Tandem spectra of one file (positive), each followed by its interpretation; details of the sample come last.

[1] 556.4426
strong (>30%): 89.0598 [C4H9O2+] 133.0859 [C6H13O3+]
medium (5-30%): 85.1013 [C6H13+] 117.0910 [C6H13O2+] 177.1124 [C8H17O4+] 257.2472 [C16H33O2+] 371.2286 [C16H35O9+ (loss of C12H27N)] 539.4147 [C28H59O9+ (loss of NH3)]
weak (<5%): 87.0442 97.1011 [C7H13+] 99.1171 131.0699 169.1960 213.2212 221.1385 301.2721 343.3317 377.1306 408.0833 421.1755 447.3476 556.4454 [C28H62NO9+ precursor]
[M+NH4]+ of C28H58O9; a weak lead is Octaethylene glycol monododecyl ether, CCCCCCCCCCCCOCCOCCOCCOCCOCCOCCOCCOCCO or something close to it. Class: Organooxygen compounds. It comes off at 327 s.
Possible structures for C28H58O9 [M+NH4]+ (probability): 0.58 Octaethylene glycol monododecyl ether, CCCCCCCCCCCCOCCOCCOCCOCCOCCOCCOCCOCCO; 0.42 something else

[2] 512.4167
strong (>30%): 89.0598 [C4H9O2+] 133.0860 [C6H13O3+]
medium (5-30%): 85.1014 [C6H13+] 97.1013 [C7H13+] 177.1118 [C8H17O4+] 194.9403 217.9566 239.1526 257.2475 [C16H33O2+] 258.9398 302.2699 327.2020 [C14H31O8+ (loss of C12H27N)] 405.6773 495.3924 [C26H55O8+ (loss of NH3)]
[M+NH4]+ of C26H54O8; a weak lead is Dodecylheptaglycol, CCCCCCCCCCCCOCCOCCOCCOCCOCCOCCOCCO or something close to it. Class: Organooxygen compounds. It comes off at 329 s.
Possible structures for C26H54O8 [M+NH4]+ (probability): 0.68 Dodecylheptaglycol, CCCCCCCCCCCCOCCOCCOCCOCCOCCOCCOCCO; 0.32 something else

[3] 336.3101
strong (>30%): 81.0700 [C6H9+] 83.0856 [C6H11+] 89.0598 95.0856 [C7H11+] 97.1011 [C7H13+] 109.1012 [C8H13+] 121.1012 [C9H13+] 123.1169 [C9H15+] 133.0860 135.1171 [C10H15+] 151.0966 [C6H15O4+ (loss of C12H27N)] 301.2884 319.3010
medium (5-30%): 85.1012 [C6H13+] 93.0701 [C7H9+] 111.1170 [C8H15+] 114.0914 133.1014 [C10H13+] 137.1326 [C10H17+ (loss of C8H25NO4)] 147.1167 [C11H15+ (loss of C7H27NO4)] 149.1323 [C11H17+ (loss of C7H25NO4)] 175.1483 [C13H19+ (loss of C5H23NO4)]
Likely Triethylene Glycol Monododecyl Ether, CCCCCCCCCCCCOCCOCCOCCO or a close isomer (C18H38O4, [M+NH4]+). It comes off at 331 s.
Possible structures for C18H38O4 [M+NH4]+ (probability): 0.76 Triethylene Glycol Monododecyl Ether, CCCCCCCCCCCCOCCOCCOCCO; 0.03 2-[2-[2-(3-methylundecoxy)ethoxy]ethoxy]ethanol, CCCCCCCCC(C)CCOCCOCCOCCO; 0.21 something else

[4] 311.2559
strong (>30%): 270.3149 311.2564 [C19H35O3+ precursor]
medium (5-30%): 81.0702 [C6H9+] 83.0857 [C6H11+] 85.1014 [C6H13+] 95.0856 [C7H11+] 97.1013 [C7H13+] 109.1015 [C8H13+] 111.0809 [C7H11O+] 111.1174 [C8H15+] 121.1017 [C9H13+ (loss of C10H22O3)] 123.1171 [C9H15+ (loss of C10H20O3)] 135.1173 [C10H15+ (loss of C9H20O3)] 149.1326 [C11H17+ (loss of C8H18O3)] 270.2822
weak (<5%): 97.0651 [C6H9O+] 107.0857 [C8H11+] 125.0964 [C8H13O+ (loss of C11H22O2)] 137.1337 163.1489 [C12H19+ (loss of C7H16O3)] 275.2737 293.2849
The ion is C19H35O3+. It comes off at 333 s.

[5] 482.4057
strong (>30%): 89.0598 133.0860 283.1748 [C12H27O7+ (loss of C13H29N)]
medium (5-30%): 85.1015 [C6H13+] 177.1124 465.3806 [C25H53O7+ (loss of NH3)]
weak (<5%): 83.0856 87.0442 97.1013 107.0701 117.0911 151.0967 195.1223 [C8H19O5+] 221.1383 239.1493
C25H56NO7+; most likely C25H52O7 as [M+NH4]+. No structure assigned. Class: Organooxygen compounds. It comes off at 334 s.
Possible structures for C25H52O7 [M+NH4]+ (probability): 0.27 CCCCCCCCCCCCCOCCOCCOCCOCCOCCOCCO; 0.08 CCCCCCCCCCCC(C)OCCOCCOCCOCCOCCOCCO (in silico); 0.65 something else

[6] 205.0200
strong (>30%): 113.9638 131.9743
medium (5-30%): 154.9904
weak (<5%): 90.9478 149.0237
Likely inorganic or metal-containing ion. It comes off at 334 s.

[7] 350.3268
strong (>30%): 89.0598 151.0966 [C6H15O4+ (loss of C13H29N)]
medium (5-30%): 85.1013 [C6H13+] 107.0704 [C4H11O3+] 133.0860 333.2997 [C19H41O4+ (loss of NH3)]
weak (<5%): 83.0857 97.1013 99.1168 111.1168 117.0911 271.2633
[M+NH4]+ of C19H40O4; a weak lead is 2-[2-(2-tridecoxyethoxy)ethoxy]ethanol, CCCCCCCCCCCCCOCCOCCOCCO or something close to it. Class: Organooxygen compounds. It comes off at 336 s.
Possible structures for C19H40O4 [M+NH4]+ (probability): 0.56 2-[2-(2-tridecoxyethoxy)ethoxy]ethanol, CCCCCCCCCCCCCOCCOCCOCCO; 0.07 2-[2-[2-(11-methyldodecoxy)ethoxy]ethoxy]ethanol, CC(C)CCCCCCCCCCOCCOCCOCCO; 0.37 something else

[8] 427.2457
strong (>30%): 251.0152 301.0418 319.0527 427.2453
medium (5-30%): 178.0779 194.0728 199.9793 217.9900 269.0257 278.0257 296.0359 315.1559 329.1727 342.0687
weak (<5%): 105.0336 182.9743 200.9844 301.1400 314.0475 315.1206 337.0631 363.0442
Ion formula probably C24H36NaO5+. This spectrum alone may not be enough to confirm it. Much of the strong signal is not assigned to this ion. It comes off at 336 s.

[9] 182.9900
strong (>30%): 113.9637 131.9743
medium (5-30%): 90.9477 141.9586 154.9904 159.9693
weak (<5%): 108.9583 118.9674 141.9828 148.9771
Likely inorganic or metal-containing ion. It comes off at 337 s.

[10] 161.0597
strong (>30%): 133.0647 [C9H9O+ (loss of CO)] 161.0600 [C10H9O2+ precursor]
medium (5-30%): 113.9632 137.9802
weak (<5%): 83.0514 120.0555 156.9694
C10H9O2+; most likely C10H8O2 as [M+H]+. No structure assigned. It comes off at 338 s.

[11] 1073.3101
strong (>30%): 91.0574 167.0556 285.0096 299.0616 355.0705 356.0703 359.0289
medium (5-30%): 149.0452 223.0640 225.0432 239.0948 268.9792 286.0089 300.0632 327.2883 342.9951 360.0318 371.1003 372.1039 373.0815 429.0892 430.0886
Likely siloxane background ion. It comes off at 340 s.

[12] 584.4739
strong (>30%): 89.0598 [C4H9O2+] 133.0859 [C6H13O3+]
medium (5-30%): 85.1014 [C6H13+] 87.0441 [C4H7O2+] 117.0912 [C6H13O2+] 177.1123 [C8H17O4+] 285.2795 [C18H37O2+] 371.2273 [C16H35O9+] 567.4472 [C30H63O9+ (loss of NH3)]
weak (<5%): 83.0856 97.1011 99.1171 107.0698 131.0702 221.1388 283.1759 327.2004 329.3055 447.3523 509.7970 573.8727
[M+NH4]+ of C30H62O9; a weak lead is CCCCCCCCCCCCCCOCCOCCOCCOCCOCCOCCOCCOCCO or something close to it. Class: Organooxygen compounds. It comes off at 341 s.
Possible structures for C30H62O9 [M+NH4]+ (probability): 0.65 CCCCCCCCCCCCCCOCCOCCOCCOCCOCCOCCOCCOCCO; 0.35 something else

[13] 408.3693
strong (>30%): 89.0598 133.0860 195.1228 [C8H19O5+]
medium (5-30%): 85.1013 [C6H13+] 107.0705 [C4H11O3+] 151.0967 [C6H15O4+] 177.1127 391.3423 [C22H47O5+ (loss of NH3)]
[M+NH4]+ of C22H46O5; a weak lead is 2-[2-[2-(2-tetradecoxyethoxy)ethoxy]ethoxy]ethanol, CCCCCCCCCCCCCCOCCOCCOCCOCCO or something close to it. Class: Organooxygen compounds. It comes off at 342 s.
Possible structures for C22H46O5 [M+NH4]+ (probability): 0.64 2-[2-[2-(2-tetradecoxyethoxy)ethoxy]ethoxy]ethanol, CCCCCCCCCCCCCCOCCOCCOCCOCCO; 0.36 something else

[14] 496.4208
strong (>30%): 89.0598 133.0860
medium (5-30%): 85.1013 [C6H13+] 97.1014 [C7H13+] 177.1122 283.1747 [C12H27O7+] 285.2786 479.3944 [C26H55O7+ (loss of NH3)]
weak (<5%): 83.0856 87.0440 99.1170 107.0700 111.1170 117.0910 125.1327 151.0966 195.1229 197.2267 239.1489 329.3045 435.3680 447.3463
[M+NH4]+ of C26H54O7; a weak lead is 3,6,9,12,15,18-Hexaoxadotriacontan-1-ol, CCCCCCCCCCCCCCOCCOCCOCCOCCOCCOCCO or something close to it. Class: Organooxygen compounds. It comes off at 342 s.
Possible structures for C26H54O7 [M+NH4]+ (probability): 0.59 3,6,9,12,15,18-Hexaoxadotriacontan-1-ol, CCCCCCCCCCCCCCOCCOCCOCCOCCOCCOCCO; 0.41 something else

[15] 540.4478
strong (>30%): 89.0598 133.0860
medium (5-30%): 85.1013 [C6H13+] 177.1125 327.2007 [C14H31O8+] 523.4240
weak (<5%): 83.0858 97.1013 106.9765 108.0481 117.0915 [C6H13O2+] 125.1326 218.7664 225.2750 283.1740 285.2779 329.3037
[M+NH4]+ of C28H58O8; a weak lead is CCCCCCCCCCCCCCOCCOCCOCCOCCOCCOCCOCCO or something close to it. Class: Organooxygen compounds. It comes off at 342 s.
Possible structures for C28H58O8 [M+NH4]+ (probability): 0.52 CCCCCCCCCCCCCCOCCOCCOCCOCCOCCOCCOCCO; 0.48 something else

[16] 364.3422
strong (>30%): 89.0598 151.0967 [C6H15O4+]
medium (5-30%): 85.1013 [C6H13+] 107.0704 [C4H11O3+] 133.0860 347.3159 [C20H43O4+ (loss of NH3)]
weak (<5%): 83.0856 97.1014 99.1171 111.1169 285.2796
[M+NH4]+ of C20H42O4; a weak lead is 2-[2-(2-tetradecoxyethoxy)ethoxy]ethanol, CCCCCCCCCCCCCCOCCOCCOCCO or something close to it. Class: Organooxygen compounds. It comes off at 343 s.
Possible structures for C20H42O4 [M+NH4]+ (probability): 0.61 2-[2-(2-tetradecoxyethoxy)ethoxy]ethanol, CCCCCCCCCCCCCCOCCOCCOCCO; 0.39 something else

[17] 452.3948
strong (>30%): 89.0598 133.0860
medium (5-30%): 85.1013 [C6H13+] 177.1124 239.1487 [C10H23O6+] 285.2787 435.3681 [C24H51O6+ (loss of NH3)]
weak (<5%): 83.0857 87.0446 97.1013 99.1169 107.0702 111.1167 149.0233 151.0969 163.1343 195.1226 285.0891 384.9314 447.3434
[M+NH4]+ of C24H50O6; a weak lead is CCCCCCCCCCCCCCOCCOCCOCCOCCOCCO or something close to it. Class: Organooxygen compounds. It comes off at 343 s.
Possible structures for C24H50O6 [M+NH4]+ (probability): 0.55 CCCCCCCCCCCCCCOCCOCCOCCOCCOCCO; 0.45 something else

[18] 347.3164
strong (>30%): 89.0598
medium (5-30%): 85.1014 [C6H13+] 133.0861 151.0967 [C6H15O4+ (loss of C14H28)]
weak (<5%): 128.0799 306.3536
Likely 2-[2-(2-tetradecoxyethoxy)ethoxy]ethanol, CCCCCCCCCCCCCCOCCOCCOCCO or a close isomer (C20H42O4, [M+H]+). Class: Organooxygen compounds. It comes off at 344 s.
Possible structures for C20H42O4 [M+H]+ (probability): 0.72 2-[2-(2-tetradecoxyethoxy)ethoxy]ethanol, CCCCCCCCCCCCCCOCCOCCOCCO; 0.28 something else

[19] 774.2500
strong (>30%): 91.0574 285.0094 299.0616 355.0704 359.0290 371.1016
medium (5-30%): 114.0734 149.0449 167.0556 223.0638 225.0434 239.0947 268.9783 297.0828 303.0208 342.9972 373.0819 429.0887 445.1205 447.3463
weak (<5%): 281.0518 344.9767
Likely siloxane background ion. It comes off at 344 s.

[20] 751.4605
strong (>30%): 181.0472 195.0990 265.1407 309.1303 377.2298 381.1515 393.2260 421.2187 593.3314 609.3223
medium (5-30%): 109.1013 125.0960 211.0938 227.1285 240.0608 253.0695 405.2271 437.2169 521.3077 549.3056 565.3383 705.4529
Mass differences fit CH2O2 to 705.4529. Fragments with one fitting formula: 109.1013 C8H13+. Candidate ion formulas, none certain: C39H68NaO12+ 0.22. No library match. It comes off at 346 s.

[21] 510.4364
strong (>30%): 89.0598 133.0860
medium (5-30%): 85.1013 [C6H13+] 97.1013 [C7H13+] 177.1124 283.1745 [C12H27O7+] 493.4102 [C27H57O7+ (loss of NH3)]
weak (<5%): 83.0857 87.0441 91.0759 99.1170 111.1167 117.0909 195.1223 221.1387 239.1500 299.2938 343.3201 447.3466
[M+NH4]+ of C27H56O7; a weak lead is CCCCCCCCCCCCCCCOCCOCCOCCOCCOCCOCCO or something close to it. Class: Organooxygen compounds. It comes off at 348 s.
Possible structures for C27H56O7 [M+NH4]+ (probability): 0.51 CCCCCCCCCCCCCCCOCCOCCOCCOCCOCCOCCO; 0.49 something else

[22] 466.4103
strong (>30%): 89.0598 133.0860
medium (5-30%): 85.1013 [C6H13+] 177.1125 239.1492 [C10H23O6+] 449.3844 [C25H53O6+ (loss of NH3)]
weak (<5%): 83.0858 87.0443 97.1014 [C7H13+] 99.1171 107.0705 111.1169 117.0913 151.0966 195.1226 299.2939 425.3028 447.3457
[M+NH4]+ of C25H52O6; a weak lead is CCCCCCCCCCCCCCCOCCOCCOCCOCCOCCO or something close to it. Class: Organooxygen compounds. It comes off at 348 s.
Possible structures for C25H52O6 [M+NH4]+ (probability): 0.54 CCCCCCCCCCCCCCCOCCOCCOCCOCCOCCO; 0.46 something else

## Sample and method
MS platform: Q Exactive
Run type: blank
Title: Bacilus subtilis fungus interaction II
